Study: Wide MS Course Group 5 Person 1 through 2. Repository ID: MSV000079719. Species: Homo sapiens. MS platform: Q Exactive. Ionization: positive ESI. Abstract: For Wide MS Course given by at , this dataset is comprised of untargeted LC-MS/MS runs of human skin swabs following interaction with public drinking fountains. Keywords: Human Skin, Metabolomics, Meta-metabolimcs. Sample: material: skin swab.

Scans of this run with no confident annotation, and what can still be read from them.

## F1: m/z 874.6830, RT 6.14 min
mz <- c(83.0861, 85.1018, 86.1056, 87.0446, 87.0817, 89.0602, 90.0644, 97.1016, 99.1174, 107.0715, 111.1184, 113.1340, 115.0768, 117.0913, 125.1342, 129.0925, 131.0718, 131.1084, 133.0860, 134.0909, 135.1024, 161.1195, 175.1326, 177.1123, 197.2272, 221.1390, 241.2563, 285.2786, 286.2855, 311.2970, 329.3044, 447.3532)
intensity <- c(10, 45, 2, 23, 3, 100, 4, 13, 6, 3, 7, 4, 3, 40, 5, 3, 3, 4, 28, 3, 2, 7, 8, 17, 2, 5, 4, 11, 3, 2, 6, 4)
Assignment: Fragment formulas: 177.1123 C8H17O4+, 133.0860 C6H13O3+, 117.0913 C6H13O2+, 89.0602 C4H9O2+, 87.0446 C4H7O2+, 85.1018 C6H13+. Ion C45H96NO14+, likely [M+NH4]+ of C45H92O14; structure open.

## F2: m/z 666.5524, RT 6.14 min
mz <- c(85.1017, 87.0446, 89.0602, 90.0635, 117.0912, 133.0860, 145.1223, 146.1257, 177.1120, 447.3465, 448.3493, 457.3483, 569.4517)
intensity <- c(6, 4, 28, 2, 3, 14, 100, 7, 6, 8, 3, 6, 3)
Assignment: Ion formula probably C36H76NO9+. This ion alone may not settle the call.

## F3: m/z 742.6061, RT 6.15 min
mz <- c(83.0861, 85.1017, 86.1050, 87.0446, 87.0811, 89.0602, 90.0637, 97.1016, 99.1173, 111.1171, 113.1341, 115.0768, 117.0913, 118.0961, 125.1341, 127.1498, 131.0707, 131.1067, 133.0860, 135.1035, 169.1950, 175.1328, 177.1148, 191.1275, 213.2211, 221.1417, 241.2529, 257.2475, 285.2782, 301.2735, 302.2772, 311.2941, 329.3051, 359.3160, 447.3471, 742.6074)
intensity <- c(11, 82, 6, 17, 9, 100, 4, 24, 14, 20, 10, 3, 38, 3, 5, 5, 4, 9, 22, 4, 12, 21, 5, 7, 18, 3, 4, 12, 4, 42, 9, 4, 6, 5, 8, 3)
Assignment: Fragment formulas: 301.2735 C18H37O3+, 175.1328 C9H19O3+, 117.0913 C6H13O2+, 111.1171 C8H15+, 97.1016 C7H13+, 85.1017 C6H13+. Ion C39H84NO11+, likely [M+NH4]+ of C39H80O11; structure open. Class: Organooxygen compounds.
